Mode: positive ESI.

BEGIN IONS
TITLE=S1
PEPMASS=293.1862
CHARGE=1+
275.140 100
120.081 64 C8H10N+
86.097 51 C5H12N+
180.102 48 C10H14NO2+
136.076 46 C8H10NO+
152.071 27 C8H10NO2+
232.133 27 C14H18NO2+
146.118 14 C7H16NO2+
108.081 13 C7H10N+
229.122 10 C15H17O2+
93.070 8 C7H9+
187.112 8 C13H15O+
293.185 8 C16H25N2O3+ (precursor)
159.117 8 C12H15+
END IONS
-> Tentative composition C16H25N2O3+. Likely class: Carboxylic acids and derivatives. (p = 0.57). Elutes at 5.4 min.
Chance of each structure for C16H24N2O3 [M+H]+: 38% COC(=O)C(Cc1ccccc1)NC(=O)C(N)CC(C)C; 3% COC(=O)C(CC(C)C)NC(=O)C(N)Cc1ccccc1; 59% not listed

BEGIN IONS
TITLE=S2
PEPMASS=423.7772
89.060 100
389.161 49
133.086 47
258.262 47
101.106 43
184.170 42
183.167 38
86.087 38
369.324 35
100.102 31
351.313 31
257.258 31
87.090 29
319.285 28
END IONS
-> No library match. No confident formula. By mass alone: 133.086 C6H13O3+, 89.060 C4H9O2+. Often a marker: 133.086 (polyethylene glycol unit), 89.060 (polyethylene glycol unit); isomers are possible. Elutes at 5.3 min.

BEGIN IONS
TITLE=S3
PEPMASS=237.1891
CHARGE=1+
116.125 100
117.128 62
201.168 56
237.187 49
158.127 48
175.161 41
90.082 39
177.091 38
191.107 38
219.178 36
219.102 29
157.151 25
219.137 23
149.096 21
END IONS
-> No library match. No confident formula. Losses from the precursor: H2O to 219.178, 2 H2O to 201.168. Elutes at 5.4 min.

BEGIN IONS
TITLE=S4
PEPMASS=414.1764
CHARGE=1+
117.055 100 C5H9O3+
131.070 33 C6H11O3+
379.138 32 C19H23O8+
89.060 29 C4H9O2+
361.165 26
379.177 26
333.133 23 C18H21O6+
103.076 22 C5H11O2+
333.171 17
361.127 17 C19H21O7+
351.144 15 C18H23O7+
397.143 15
315.159 15
133.086 13 C6H13O3+
END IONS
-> C19H28NO9+; most likely C19H24O9 as [M+NH4]+. No structure assigned. (p = 0.86). Elutes at 5.3 min.

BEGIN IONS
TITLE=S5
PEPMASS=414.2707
103.075 100 C5H11O2+
161.117 38 C8H17O3+
117.091 35 C6H13O2+
89.060 33 C4H9O2+
147.102 24 C7H15O3+
397.280 21
101.060 19 C5H9O2+
219.159 15 C11H23O4+
205.144 11 C10H21O4+
115.075 10 C6H11O2+
175.133 8 C9H19O3+
223.154 7 C10H23O5+
117.055 7 C5H9O3+
281.196 6 C13H29O6+
END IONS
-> C18H40NO9+; most likely C18H36O9 as [M+NH4]+. No structure assigned. (p = 0.77). Elutes at 5.7 min.
Chance of each structure for C18H36O9 [M+NH4]+: 17% CCOC(=O)CCOCCOCCOCCOCCOCCOCCOC; 5% COCCOCCOCCOCCOCCOCCOCCOCCC=O; 4% COCCOCCOCCOCCOCCOCCOCCOCC1CO1; 74% not listed

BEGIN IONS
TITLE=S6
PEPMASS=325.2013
233.117 100
205.123 99 C13H17O2+
115.076 99 C6H11O2+
131.071 80 C6H11O3+
187.112 79
307.154 77
149.096 73 C10H13O+
159.117 72 C12H15+
265.108 66
107.086 66 C8H11+
217.159 60 C15H21O+
179.107 59 C11H15O2+
116.079 57
261.112 55
END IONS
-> Tentative composition C18H29O5+. This scan alone may not settle the call. (p = 0.80). Elutes at 5.5 min.
Chance of each structure for C18H28O5 [M+H]+: 32% Hymeglusin, CC(=CC(=O)O)C=C(C)CC(C)CCCCC1OC(=O)C1CO; 68% not listed

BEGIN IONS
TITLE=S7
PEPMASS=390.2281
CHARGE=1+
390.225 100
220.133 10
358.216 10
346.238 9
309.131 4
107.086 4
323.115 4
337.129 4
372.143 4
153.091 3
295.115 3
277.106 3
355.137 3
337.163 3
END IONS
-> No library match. No confident formula. Losses from the precursor: CO2 to 346.238. By mass alone: 107.086 C8H11+. Elutes at 5.4 min.

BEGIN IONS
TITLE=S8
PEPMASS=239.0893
239.089 100 C10H16NaO5+ (precursor)
221.118 17
179.107 12
175.112 12
161.096 10
133.101 10
193.122 9
203.107 7
177.128 7
123.081 6 C8H11O+
179.070 5 C10H11O3+
119.086 5 C9H11+
135.080 5 C9H11O+
193.086 5
END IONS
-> Tentative composition C10H16NaO5+. The call may need more than this one scan. (p = 0.69). Elutes at 5.4 min.

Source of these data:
Source given for the study: environmental samples
Instrument: Q Exactive
Preparation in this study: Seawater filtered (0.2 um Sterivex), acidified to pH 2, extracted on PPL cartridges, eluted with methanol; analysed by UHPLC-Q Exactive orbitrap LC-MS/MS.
Study design: Marine dissolved organic matter was extracted from seawater at Ocean Station Papa during the EXPORTS 2018 cruise. Dark bioassay incubations were sampled at initial and stationary phases to track changes in organic matter composition and bacterioplankton. The design compares initial and final time points within incubation experiments.
Sample metadata: material: seawater dissolved organic matter extract; time: initial; extract: PPL solid-phase extraction, methanol eluate; setting: dark incubation experiment
Data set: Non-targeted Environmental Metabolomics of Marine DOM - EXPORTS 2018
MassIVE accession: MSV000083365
